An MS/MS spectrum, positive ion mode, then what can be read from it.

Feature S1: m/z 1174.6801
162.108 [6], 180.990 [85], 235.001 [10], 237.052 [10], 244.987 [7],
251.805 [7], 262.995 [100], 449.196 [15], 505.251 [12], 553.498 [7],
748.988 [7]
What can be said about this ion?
Ion C56H106NO20P2+, likely [2M+NH4]+ of C28H51O10P; structure open. Another ion of the same compound would help confirm this. Confidence 0.72. Observed at 5.1 min.
Peak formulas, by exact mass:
180.990 C4H6O6P+
235.001 C7H8O7P+
237.052 C8H14O6P+
262.995 C8H8O8P+

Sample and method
Sample origin: Homo sapiens
Acquired on: Q Exactive
Method: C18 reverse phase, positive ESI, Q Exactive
Extract: ethanol-water (9:1)
Time: day 2
Material: oral cavity swab
